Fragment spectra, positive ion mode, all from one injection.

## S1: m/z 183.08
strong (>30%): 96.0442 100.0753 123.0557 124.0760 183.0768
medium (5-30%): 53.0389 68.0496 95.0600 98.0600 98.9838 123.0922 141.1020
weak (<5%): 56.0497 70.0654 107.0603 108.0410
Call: By mass alone: 53.0389 C4H5+. Observed at 6.2 min.

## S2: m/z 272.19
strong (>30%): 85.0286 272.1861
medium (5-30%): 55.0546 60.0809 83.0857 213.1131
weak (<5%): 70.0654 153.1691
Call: By mass alone: 83.0857 C6H11+, 60.0809 C3H10N+, 55.0546 C4H7+. Observed at 6.1 min.

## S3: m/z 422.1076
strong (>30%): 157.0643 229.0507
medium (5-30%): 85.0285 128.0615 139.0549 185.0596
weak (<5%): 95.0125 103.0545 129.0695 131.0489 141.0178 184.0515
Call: By mass alone: 139.0549 C11H7+, 85.0285 C4H5O2+. Observed at 8.6 min.

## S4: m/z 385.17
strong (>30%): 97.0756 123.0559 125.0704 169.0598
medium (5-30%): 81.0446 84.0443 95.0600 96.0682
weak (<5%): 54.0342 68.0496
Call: By mass alone: 123.0559 C6H7N2O+, 97.0756 C5H9N2+, 95.0600 C5H7N2+, 84.0443 C4H6NO+, 81.0446 C4H5N2+. Observed at 7.4 min.

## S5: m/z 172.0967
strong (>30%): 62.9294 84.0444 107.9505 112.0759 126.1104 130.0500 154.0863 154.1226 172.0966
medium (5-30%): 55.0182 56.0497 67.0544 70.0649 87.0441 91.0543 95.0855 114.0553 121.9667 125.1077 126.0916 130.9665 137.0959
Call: By mass alone: 154.0863 C8H12NO2+, 130.0500 C5H8NO3+, 126.0916 C7H12NO+, 114.0553 C5H8NO2+, 112.0759 C6H10NO+, 95.0855 C7H11+, 87.0441 C4H7O2+, 84.0444 C4H6NO+, 70.0649 C4H8N+, 67.0544 C5H7+, 56.0497 C3H6N+, 55.0182 C3H3O+. Often a marker: 84.0444 (glutamate or glutamine fragment); isomers are possible. Observed at 5.8 min.

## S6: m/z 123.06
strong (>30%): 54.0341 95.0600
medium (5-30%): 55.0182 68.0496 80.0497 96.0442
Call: No confident match or formula. Observed at 8.3 min.

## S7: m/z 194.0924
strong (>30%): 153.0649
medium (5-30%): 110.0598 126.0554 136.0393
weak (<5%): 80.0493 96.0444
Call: By mass alone: 126.0554 C6H8NO2+, 110.0598 C6H8NO+. Observed at 6.6 min.

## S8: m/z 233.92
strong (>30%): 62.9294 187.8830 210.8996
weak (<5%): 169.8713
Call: Reads as inorganic or metal-containing ion. Observed at 7.2 min.

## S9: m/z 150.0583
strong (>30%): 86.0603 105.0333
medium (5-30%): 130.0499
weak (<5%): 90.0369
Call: By mass alone: 86.0603 C4H8NO+. Observed at 5.8 min.

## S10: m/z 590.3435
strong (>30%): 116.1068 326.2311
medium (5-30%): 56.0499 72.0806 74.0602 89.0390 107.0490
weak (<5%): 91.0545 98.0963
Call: By mass alone: 116.1068 C6H14NO+, 107.0490 C7H7O+, 89.0390 C7H5+, 74.0602 C3H8NO+, 72.0806 C4H10N+, 56.0499 C3H6N+. Observed at 7.1 min.

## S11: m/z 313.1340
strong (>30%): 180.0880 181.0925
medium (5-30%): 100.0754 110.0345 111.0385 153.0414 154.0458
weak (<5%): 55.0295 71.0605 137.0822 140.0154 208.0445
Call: By mass alone: 110.0345 C4H4N3O+, 100.0754 C5H10NO+. Observed at 7.8 min.

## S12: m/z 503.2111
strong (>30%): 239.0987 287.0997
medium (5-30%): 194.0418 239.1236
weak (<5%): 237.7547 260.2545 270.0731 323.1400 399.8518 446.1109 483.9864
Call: Unassigned. Observed at 6.2 min.

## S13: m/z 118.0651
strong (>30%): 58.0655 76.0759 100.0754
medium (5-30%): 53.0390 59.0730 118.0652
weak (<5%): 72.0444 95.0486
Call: By mass alone: 53.0390 C4H5+. Observed at 6.3 min.

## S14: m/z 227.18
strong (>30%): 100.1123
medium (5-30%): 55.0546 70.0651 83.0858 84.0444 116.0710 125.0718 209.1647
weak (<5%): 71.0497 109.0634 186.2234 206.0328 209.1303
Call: By mass alone: 83.0858 C6H11+, 55.0546 C4H7+. Observed at 5.7 min.

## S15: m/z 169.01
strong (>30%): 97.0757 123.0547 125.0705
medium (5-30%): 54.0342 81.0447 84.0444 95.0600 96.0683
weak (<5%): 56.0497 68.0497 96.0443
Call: Unknown. Observed at 7.8 min.

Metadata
Source: Homo sapiens
Acquired on: Q Exactive
Preparation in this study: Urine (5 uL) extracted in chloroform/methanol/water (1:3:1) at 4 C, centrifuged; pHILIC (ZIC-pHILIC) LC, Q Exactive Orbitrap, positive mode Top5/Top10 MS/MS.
Run details: extract: chloroform/methanol/water (1:3:1); material: urine; smoking: ExSmoker; method: pHILIC, Q Exactive, positive mode MS/MS; clinical group: resistant hypertension patients
Project: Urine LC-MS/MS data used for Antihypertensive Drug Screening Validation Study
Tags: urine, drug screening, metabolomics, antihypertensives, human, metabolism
